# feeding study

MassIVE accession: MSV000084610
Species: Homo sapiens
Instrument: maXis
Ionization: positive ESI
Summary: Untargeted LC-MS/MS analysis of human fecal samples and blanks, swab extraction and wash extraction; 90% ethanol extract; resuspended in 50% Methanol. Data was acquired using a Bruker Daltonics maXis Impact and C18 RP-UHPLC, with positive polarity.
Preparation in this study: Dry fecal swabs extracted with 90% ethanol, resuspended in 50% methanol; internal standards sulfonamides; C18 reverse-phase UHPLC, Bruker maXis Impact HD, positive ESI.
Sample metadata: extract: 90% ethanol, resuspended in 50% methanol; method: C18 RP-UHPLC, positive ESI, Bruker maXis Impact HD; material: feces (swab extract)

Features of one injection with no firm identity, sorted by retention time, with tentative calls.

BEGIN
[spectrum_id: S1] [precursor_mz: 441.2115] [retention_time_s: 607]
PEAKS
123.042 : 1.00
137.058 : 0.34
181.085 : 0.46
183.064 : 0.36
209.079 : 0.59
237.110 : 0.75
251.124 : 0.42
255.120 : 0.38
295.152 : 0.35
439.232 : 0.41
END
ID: Ion C20H34NaO9+, likely [M+Na]+ of C20H34O9; structure open. A better scan would help confirm this.
Peaks: 295.152 C14H24NaO5+ | 255.120 C11H20NaO5+ | 251.124 C12H20NaO4+ | 237.110 C11H18NaO4+ | 209.079 C9H14NaO4+ | 137.058 C6H10NaO2+ | 123.042 C5H8NaO2+

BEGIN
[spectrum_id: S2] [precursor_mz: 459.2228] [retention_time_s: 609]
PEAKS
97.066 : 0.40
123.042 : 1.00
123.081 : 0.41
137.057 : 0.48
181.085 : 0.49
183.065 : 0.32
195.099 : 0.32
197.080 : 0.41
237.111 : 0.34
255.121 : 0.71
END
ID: Unknown.

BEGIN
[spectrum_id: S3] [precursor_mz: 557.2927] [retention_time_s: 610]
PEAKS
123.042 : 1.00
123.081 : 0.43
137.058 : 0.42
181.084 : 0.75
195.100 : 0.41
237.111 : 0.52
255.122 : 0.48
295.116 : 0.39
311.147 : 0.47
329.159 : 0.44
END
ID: Tentative formulas, best first: C26H46NaO11+ (score 0.11, explains 100%).

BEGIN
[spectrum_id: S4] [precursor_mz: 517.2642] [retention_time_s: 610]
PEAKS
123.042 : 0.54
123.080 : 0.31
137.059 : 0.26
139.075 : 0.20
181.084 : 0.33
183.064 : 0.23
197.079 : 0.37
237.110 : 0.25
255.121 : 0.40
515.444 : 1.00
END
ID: No annotation.

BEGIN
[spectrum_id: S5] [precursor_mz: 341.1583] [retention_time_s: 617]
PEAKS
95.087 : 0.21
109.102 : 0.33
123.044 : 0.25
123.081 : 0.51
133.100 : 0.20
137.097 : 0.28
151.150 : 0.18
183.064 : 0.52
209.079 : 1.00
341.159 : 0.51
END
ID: Tentative composition C17H25O7+. A better scan would help confirm this.
Peaks: 341.159 precursor | 183.064 C9H11O4+ | 151.150 C11H19+ | 137.097 C9H13O+ | 133.100 C10H13+ | 123.081 C8H11O+ | 123.044 C7H7O2+ | 109.102 C8H13+ | 95.087 C7H11+

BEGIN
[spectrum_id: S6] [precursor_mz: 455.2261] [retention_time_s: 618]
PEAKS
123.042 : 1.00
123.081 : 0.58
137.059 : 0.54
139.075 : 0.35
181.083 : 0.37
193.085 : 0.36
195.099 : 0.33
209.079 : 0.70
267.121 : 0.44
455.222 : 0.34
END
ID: Ion C21H36NaO9+, likely [M+Na]+ of C21H36O9; structure open. A better scan would help confirm this.
Peaks: 455.222 precursor | 267.121 C12H20NaO5+ | 195.099 C9H16NaO3+ | 181.083 C8H14NaO3+ | 139.075 C8H11O2+ | 123.081 C8H11O+ | 123.042 C5H8NaO2+

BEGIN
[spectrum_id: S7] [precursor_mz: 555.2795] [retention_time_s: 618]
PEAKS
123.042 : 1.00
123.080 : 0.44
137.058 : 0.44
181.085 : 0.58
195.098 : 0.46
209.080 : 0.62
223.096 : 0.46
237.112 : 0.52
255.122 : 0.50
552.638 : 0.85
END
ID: No annotation.

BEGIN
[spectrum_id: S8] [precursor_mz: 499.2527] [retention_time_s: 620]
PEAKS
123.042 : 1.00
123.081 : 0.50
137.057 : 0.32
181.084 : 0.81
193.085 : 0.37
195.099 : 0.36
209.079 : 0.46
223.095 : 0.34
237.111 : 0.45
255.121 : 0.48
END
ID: Tentative composition C23H40NaO10+.
Peaks: 223.095 C10H16NaO4+ | 209.079 C9H14NaO4+ | 195.099 C9H16NaO3+ | 181.084 C8H14NaO3+ | 137.057 C6H10NaO2+ | 123.081 C8H11O+ | 123.042 C5H8NaO2+

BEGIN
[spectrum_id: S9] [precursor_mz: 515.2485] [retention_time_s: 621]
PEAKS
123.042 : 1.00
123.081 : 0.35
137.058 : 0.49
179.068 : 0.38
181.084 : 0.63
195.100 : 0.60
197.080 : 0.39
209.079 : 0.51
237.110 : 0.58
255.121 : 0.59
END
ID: No annotation.

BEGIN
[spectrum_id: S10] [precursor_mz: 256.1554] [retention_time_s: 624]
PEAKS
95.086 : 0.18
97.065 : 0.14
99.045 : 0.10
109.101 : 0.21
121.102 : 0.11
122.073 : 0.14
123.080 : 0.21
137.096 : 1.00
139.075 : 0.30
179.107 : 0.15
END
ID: Composition C13H22NO4+; not identified further. A better scan would help confirm this.
Peaks: 179.107 C11H15O2+ | 139.075 C8H11O2+ | 137.096 C9H13O+ | 123.080 C8H11O+ | 121.102 C9H13+ | 109.101 C8H13+ | 99.045 C5H7O2+ | 97.065 C6H9O+ | 95.086 C7H11+

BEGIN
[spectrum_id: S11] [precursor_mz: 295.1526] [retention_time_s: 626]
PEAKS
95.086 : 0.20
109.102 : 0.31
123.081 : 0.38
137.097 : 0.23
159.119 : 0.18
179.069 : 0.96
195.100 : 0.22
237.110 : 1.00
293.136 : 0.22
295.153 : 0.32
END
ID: Tentative composition C14H24NaO5+. A better scan would help confirm this.
Peaks: 295.153 precursor | 237.110 C11H18NaO4+ | 195.100 C9H16NaO3+ | 179.069 C8H12NaO3+ | 137.097 C9H13O+ | 123.081 C8H11O+ | 109.102 C8H13+ | 95.086 C7H11+

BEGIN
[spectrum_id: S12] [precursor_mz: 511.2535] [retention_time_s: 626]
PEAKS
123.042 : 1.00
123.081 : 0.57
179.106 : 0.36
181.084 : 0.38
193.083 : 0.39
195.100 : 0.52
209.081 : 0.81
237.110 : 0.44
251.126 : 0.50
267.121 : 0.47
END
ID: No confident match or formula.

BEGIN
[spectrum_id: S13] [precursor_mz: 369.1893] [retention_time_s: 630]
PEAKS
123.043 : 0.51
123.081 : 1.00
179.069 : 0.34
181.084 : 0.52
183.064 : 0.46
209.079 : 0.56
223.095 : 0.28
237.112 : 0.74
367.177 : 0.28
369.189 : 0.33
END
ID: Ion C17H30NaO7+, likely [M+Na]+ of C17H30O7; structure open. A better scan would help confirm this.
Peaks: 369.189 precursor | 237.112 C11H18NaO4+ | 223.095 C10H16NaO4+ | 209.079 C9H14NaO4+ | 183.064 C7H12NaO4+ | 181.084 C8H14NaO3+ | 123.081 C8H11O+ | 123.043 C5H8NaO2+

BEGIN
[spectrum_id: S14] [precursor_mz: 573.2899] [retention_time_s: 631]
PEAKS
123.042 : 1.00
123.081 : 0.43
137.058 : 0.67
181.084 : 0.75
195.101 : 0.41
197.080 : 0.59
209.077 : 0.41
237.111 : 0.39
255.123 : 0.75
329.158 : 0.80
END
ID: Tentative formulas, best first: C26H46NaO12+ (score 0.09, explains 92%).

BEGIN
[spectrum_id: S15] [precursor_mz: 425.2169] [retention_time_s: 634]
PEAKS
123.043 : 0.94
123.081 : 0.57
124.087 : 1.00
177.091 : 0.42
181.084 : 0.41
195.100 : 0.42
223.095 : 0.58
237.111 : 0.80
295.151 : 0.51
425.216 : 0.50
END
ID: Ion C20H34NaO8+, likely [M+Na]+ of C20H34O8; structure open. A better scan would help confirm this.
Peaks: 425.216 precursor | 295.151 C14H24NaO5+ | 195.100 C9H16NaO3+ | 181.084 C8H14NaO3+ | 177.091 C11H13O2+ | 123.081 C8H11O+ | 123.043 C5H8NaO2+

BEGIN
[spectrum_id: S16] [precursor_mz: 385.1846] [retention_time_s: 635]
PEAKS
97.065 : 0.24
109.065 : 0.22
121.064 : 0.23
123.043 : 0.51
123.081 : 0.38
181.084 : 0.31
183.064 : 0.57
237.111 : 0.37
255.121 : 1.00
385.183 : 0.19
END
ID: Tentative formulas, best first: C17H30NaO8+ (score 0.10, explains 100%).

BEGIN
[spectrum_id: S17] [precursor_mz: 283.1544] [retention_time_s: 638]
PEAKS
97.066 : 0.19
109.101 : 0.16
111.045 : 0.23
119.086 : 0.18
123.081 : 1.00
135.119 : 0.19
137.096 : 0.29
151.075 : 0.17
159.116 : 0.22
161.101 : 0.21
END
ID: Ion C15H23O5+, likely [M+H]+ of C15H22O5; structure open.
Structure candidates for C15H22O5 [M+H]+, most likely first: artemisinin, CC1CCC2C(C)C(=O)OC3OC4(C)CCC1C32OO4 0.48 | 3,4-dimethyl-5-carboxyethyl-2-furanhexanoic acid, Cc1c(CCCCCC(=O)O)oc(CCC(=O)O)c1C 0.04 | other 0.48
Peaks: 159.116 C12H15+ | 151.075 C9H11O2+ | 137.096 C9H13O+ | 123.081 C8H11O+ | 119.086 C9H11+ | 111.045 C6H7O2+ | 109.101 C8H13+ | 97.066 C6H9O+

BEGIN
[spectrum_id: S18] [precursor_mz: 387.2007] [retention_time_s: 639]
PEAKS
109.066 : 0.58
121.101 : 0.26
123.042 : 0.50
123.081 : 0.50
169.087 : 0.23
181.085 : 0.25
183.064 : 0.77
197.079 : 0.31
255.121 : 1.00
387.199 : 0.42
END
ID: Tentative composition C17H32NaO8+. Another ion of the same compound would help confirm this.
Peaks: 387.199 precursor | 255.121 C11H20NaO5+ | 197.079 C8H14NaO4+ | 183.064 C7H12NaO4+ | 169.087 C9H13O3+ | 123.081 C8H11O+ | 123.042 C5H8NaO2+ | 121.101 C9H13+ | 109.066 C7H9O+

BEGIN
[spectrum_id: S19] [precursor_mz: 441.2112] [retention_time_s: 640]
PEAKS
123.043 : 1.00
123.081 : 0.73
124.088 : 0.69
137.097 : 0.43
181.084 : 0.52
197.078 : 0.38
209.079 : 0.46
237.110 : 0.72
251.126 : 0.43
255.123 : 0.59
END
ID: Unknown.

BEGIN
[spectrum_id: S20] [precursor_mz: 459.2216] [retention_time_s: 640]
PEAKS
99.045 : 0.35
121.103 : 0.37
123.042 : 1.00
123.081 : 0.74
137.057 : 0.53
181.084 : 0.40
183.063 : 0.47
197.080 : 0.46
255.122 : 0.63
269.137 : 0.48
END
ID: By mass alone: 121.103 C9H13+. Tentative formulas, best first: C20H36NaO10+ (score 0.11, explains 100%).

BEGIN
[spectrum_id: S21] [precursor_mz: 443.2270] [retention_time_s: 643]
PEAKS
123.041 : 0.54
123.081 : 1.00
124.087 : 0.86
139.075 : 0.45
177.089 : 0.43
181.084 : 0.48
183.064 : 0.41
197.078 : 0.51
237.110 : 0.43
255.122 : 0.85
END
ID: Tentative composition C20H36NaO9+. A better scan would help confirm this.
Peaks: 197.078 C8H14NaO4+ | 183.064 C7H12NaO4+ | 181.084 C8H14NaO3+ | 177.089 C9H14NaO2+ | 123.081 C8H11O+ | 123.041 C5H8NaO2+

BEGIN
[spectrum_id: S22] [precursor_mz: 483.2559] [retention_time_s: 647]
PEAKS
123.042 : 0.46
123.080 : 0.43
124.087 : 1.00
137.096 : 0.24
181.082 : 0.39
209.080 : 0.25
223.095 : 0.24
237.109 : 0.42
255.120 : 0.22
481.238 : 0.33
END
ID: No confident match or formula.

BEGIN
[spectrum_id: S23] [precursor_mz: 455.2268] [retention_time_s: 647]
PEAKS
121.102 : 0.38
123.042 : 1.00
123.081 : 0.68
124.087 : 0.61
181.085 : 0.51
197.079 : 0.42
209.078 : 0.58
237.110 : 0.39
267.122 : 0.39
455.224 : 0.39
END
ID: Tentative composition C21H36NaO9+. A better scan would help confirm this.
Peaks: 455.224 precursor | 237.110 C11H18NaO4+ | 209.078 C9H14NaO4+ | 123.081 C8H11O+ | 123.042 C5H8NaO2+ | 121.102 C9H13+

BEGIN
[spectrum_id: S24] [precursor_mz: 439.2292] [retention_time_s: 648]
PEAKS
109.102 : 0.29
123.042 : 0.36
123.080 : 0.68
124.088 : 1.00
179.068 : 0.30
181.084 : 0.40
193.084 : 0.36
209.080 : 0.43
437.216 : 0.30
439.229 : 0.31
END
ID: By mass alone: 109.102 C8H13+.

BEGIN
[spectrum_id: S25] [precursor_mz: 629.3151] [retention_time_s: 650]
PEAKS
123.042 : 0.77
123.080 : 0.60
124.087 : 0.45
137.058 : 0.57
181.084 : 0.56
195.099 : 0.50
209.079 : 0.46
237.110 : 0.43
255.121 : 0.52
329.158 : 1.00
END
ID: Tentative formulas, best first: C29H50NaO13+ (score 0.09, explains 95%).

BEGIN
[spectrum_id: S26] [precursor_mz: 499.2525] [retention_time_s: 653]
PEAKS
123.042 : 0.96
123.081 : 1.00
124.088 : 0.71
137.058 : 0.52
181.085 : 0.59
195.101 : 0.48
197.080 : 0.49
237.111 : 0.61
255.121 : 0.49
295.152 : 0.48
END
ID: Tentative composition C23H40NaO10+.
Peaks: 195.101 C11H15O3+ | 137.058 C6H10NaO2+ | 123.081 C8H11O+ | 123.042 C5H8NaO2+

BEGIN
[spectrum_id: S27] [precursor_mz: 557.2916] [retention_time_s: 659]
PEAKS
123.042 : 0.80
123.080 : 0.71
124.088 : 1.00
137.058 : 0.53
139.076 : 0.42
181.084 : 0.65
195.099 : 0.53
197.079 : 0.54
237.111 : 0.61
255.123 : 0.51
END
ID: Tentative formulas, best first: C26H46NaO11+ (score 0.08, explains 96%).

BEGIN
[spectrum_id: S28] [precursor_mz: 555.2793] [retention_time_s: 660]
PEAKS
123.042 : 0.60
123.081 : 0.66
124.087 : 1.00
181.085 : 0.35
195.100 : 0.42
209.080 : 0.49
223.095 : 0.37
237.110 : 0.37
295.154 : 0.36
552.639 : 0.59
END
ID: Tentative formulas, best first: C26H44NaO11+ (score 0.09, explains 89%).

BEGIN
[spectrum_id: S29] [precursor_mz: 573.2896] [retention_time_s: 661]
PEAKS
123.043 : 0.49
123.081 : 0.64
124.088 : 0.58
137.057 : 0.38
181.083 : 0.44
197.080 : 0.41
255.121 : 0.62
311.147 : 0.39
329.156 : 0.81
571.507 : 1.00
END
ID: No annotation.

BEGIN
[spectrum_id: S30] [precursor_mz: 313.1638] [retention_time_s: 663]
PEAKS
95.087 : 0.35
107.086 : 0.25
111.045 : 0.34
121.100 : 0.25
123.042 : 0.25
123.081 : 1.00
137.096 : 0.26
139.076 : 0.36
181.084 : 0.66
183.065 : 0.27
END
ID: By mass alone: 107.086 C8H11+, 95.087 C7H11+.

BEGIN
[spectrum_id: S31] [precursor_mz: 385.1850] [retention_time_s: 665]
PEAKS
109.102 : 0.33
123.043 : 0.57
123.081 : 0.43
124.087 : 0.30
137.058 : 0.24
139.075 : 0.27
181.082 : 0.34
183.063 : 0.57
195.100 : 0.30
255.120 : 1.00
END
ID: By mass alone: 109.102 C8H13+.

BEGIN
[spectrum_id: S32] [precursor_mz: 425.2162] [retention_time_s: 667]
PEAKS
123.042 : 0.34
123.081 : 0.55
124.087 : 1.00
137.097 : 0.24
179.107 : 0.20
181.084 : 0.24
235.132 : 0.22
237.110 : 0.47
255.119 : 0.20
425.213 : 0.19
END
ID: Tentative formulas, best first: C20H34NaO8+ (score 0.10, explains 96%).

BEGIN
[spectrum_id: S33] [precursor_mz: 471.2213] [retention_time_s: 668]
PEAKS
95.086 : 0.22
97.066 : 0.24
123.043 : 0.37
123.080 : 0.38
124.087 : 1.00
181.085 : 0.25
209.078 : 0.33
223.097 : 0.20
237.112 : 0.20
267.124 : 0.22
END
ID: By mass alone: 95.086 C7H11+. Tentative formulas, best first: C21H36NaO10+ (score 0.15, explains 96%).

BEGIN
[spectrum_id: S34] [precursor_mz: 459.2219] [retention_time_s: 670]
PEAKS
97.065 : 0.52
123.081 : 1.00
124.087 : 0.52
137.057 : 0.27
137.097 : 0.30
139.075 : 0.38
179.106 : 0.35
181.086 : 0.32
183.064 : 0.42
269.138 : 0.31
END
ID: No annotation.
